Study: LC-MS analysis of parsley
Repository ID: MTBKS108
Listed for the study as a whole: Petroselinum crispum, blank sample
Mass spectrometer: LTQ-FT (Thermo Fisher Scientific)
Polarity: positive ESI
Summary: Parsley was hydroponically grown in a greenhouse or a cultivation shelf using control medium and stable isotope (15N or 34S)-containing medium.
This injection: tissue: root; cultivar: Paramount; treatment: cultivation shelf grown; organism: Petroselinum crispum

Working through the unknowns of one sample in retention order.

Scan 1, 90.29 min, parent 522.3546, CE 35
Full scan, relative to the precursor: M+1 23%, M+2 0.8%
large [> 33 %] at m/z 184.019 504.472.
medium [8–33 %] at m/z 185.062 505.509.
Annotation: Tentative composition C26H53NO7P+. This scan alone may not settle the call. Some main peaks are unassigned, so the spectrum may be mixed.

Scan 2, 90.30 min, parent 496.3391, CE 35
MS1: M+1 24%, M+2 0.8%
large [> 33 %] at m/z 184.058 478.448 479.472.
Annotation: Tentative composition C24H51NO7P+. This scan alone may not settle the call. Some main peaks are unassigned, so the spectrum may be mixed.

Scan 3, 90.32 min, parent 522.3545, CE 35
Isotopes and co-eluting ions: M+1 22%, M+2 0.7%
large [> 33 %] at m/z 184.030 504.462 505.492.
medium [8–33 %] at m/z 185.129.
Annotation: Tentative composition C26H53NO7P+. This scan alone may not settle the call. Some main peaks are unassigned, so the spectrum may be mixed.

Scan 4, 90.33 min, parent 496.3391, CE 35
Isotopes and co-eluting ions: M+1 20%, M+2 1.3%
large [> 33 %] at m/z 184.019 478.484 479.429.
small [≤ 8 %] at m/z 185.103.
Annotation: Tentative composition C24H51NO7P+. This scan alone may not settle the call. Some main peaks are unassigned, so the spectrum may be mixed.

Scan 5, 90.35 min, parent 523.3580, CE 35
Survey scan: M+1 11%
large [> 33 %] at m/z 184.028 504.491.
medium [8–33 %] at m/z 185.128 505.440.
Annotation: Tentative composition C26H53NO7P+. What was isolated is the M+1 isotope of that ion.

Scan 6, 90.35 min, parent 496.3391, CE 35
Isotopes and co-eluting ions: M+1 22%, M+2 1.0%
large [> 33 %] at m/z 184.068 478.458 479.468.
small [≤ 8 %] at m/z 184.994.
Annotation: Tentative composition C24H51NO7P+. Some main peaks are unassigned, so the spectrum may be mixed.

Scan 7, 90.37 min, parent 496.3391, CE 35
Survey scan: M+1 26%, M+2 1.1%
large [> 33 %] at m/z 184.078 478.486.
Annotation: Tentative composition C24H51NO7P+. Some main peaks are unassigned, so the spectrum may be mixed.

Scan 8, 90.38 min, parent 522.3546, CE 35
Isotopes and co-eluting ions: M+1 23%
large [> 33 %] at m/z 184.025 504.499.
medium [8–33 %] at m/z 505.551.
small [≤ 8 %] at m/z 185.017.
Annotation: Tentative composition C26H53NO7P+. This scan alone may not settle the call.

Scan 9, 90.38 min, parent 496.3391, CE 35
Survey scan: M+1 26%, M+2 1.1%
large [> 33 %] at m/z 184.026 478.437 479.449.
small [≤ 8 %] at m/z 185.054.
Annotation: Tentative composition C24H51NO7P+. This scan alone may not settle the call. Some main peaks are unassigned, so the spectrum may be mixed.

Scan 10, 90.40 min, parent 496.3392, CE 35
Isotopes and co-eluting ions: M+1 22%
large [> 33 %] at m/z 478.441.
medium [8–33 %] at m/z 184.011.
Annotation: Tentative composition C24H51NO7P+. This scan alone may not settle the call. Some main peaks are unassigned, so the spectrum may be mixed.

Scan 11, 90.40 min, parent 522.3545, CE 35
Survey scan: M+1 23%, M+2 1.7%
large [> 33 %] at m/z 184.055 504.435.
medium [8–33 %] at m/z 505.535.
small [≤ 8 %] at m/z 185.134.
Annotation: Tentative composition C26H53NO7P+. This scan alone may not settle the call. Some main peaks are unassigned, so the spectrum may be mixed.

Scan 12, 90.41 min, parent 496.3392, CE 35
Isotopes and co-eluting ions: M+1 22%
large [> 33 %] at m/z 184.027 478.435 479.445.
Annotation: Tentative composition C24H51NO7P+. This scan alone may not settle the call. Some main peaks are unassigned, so the spectrum may be mixed.

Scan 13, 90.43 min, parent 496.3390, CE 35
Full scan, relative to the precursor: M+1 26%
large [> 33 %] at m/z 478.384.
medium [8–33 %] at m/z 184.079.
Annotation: Tentative composition C24H51NO7P+. This scan alone may not settle the call. Some main peaks are unassigned, so the spectrum may be mixed.

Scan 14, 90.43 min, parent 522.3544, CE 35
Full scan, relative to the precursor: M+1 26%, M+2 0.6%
large [> 33 %] at m/z 184.038 [C4H11NO5P+] 504.453.
medium [8–33 %] at m/z 185.035 505.475.
Annotation: Tentative composition C26H53NO7P+.

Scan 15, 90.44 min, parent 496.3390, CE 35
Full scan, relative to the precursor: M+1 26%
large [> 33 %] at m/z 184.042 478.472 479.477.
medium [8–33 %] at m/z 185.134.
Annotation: Tentative composition C24H51NO7P+. This scan alone may not settle the call. Some main peaks are unassigned, so the spectrum may be mixed.

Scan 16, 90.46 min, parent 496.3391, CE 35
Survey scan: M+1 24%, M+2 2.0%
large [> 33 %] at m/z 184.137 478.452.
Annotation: Tentative composition C24H51NO7P+. This scan alone may not settle the call. Some main peaks are unassigned, so the spectrum may be mixed.

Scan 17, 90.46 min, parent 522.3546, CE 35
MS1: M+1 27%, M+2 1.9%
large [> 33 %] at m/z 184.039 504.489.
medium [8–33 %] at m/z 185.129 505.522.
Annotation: Tentative composition C26H53NO7P+.

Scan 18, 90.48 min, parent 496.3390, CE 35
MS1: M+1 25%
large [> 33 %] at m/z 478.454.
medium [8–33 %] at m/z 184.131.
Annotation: Tentative composition C24H51NO7P+. This scan alone may not settle the call. Some main peaks are unassigned, so the spectrum may be mixed.

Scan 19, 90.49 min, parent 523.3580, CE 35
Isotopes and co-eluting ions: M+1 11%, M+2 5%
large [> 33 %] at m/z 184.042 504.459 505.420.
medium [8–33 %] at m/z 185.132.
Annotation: Tentative composition C26H53NO7P+. What was isolated is the M+1 isotope of that ion.

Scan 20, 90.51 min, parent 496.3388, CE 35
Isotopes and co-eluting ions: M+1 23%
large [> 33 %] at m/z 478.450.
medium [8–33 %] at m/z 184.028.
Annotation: Tentative composition C24H51NO7P+. Some main peaks are unassigned, so the spectrum may be mixed.

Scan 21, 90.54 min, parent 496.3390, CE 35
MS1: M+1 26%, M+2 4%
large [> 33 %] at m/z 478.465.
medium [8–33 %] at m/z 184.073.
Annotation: Tentative composition C24H51NO7P+. Some main peaks are unassigned, so the spectrum may be mixed.

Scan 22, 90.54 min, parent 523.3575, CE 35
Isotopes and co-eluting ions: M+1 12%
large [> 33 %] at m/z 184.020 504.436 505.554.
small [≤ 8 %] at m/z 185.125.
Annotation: Tentative composition C26H53NO7P+. What was isolated is the M+1 isotope of that ion.

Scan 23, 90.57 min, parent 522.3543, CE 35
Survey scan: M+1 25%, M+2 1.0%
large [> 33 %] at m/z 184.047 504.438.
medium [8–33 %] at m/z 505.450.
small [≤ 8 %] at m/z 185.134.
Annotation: Tentative composition C26H53NO7P+. This scan alone may not settle the call. Some main peaks are unassigned, so the spectrum may be mixed.

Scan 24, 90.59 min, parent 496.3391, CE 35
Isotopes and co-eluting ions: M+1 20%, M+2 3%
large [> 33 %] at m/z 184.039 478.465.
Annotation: Tentative composition C24H51NO7P+. This scan alone may not settle the call. Some main peaks are unassigned, so the spectrum may be mixed.

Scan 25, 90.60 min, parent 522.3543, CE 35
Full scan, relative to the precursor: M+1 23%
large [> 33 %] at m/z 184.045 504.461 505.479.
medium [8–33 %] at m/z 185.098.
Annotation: Tentative composition C26H53NO7P+. This scan alone may not settle the call.

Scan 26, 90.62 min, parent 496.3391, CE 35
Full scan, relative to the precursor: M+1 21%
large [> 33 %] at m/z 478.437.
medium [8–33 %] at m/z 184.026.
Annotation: Tentative composition C24H51NO7P+. This scan alone may not settle the call. Some main peaks are unassigned, so the spectrum may be mixed.

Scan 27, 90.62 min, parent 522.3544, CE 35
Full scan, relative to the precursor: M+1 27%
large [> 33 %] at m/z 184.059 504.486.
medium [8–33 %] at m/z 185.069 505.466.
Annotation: Tentative composition C26H53NO7P+. This scan alone may not settle the call.

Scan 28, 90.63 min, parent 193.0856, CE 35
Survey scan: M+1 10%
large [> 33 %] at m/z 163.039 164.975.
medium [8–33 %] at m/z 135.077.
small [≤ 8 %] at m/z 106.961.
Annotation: Tentative composition C11H13O3+. Some main peaks are unassigned, so the spectrum may be mixed.

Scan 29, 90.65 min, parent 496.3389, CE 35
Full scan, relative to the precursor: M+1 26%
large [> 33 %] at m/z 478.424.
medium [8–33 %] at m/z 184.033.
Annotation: Tentative composition C24H51NO7P+. This scan alone may not settle the call. Some main peaks are unassigned, so the spectrum may be mixed.

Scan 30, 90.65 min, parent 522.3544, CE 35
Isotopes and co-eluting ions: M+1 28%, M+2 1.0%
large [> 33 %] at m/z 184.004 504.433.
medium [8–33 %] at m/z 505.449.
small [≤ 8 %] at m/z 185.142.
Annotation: Tentative composition C26H53NO7P+. This scan alone may not settle the call.

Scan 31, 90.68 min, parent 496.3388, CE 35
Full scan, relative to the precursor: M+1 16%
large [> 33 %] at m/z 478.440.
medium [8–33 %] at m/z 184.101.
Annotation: Tentative composition C24H51NO7P+. This scan alone may not settle the call. Some main peaks are unassigned, so the spectrum may be mixed.

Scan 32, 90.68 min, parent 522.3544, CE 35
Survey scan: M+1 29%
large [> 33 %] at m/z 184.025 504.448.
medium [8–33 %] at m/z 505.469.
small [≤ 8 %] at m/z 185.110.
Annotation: Tentative composition C26H53NO7P+. This scan alone may not settle the call.

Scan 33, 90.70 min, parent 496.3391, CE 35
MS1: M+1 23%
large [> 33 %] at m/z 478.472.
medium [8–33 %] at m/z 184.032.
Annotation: Tentative composition C24H51NO7P+. This scan alone may not settle the call. Some main peaks are unassigned, so the spectrum may be mixed.

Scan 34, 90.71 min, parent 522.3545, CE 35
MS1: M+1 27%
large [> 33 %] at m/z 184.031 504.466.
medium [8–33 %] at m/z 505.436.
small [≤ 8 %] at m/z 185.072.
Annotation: Tentative composition C26H53NO7P+. Class: Glycerophospholipids.
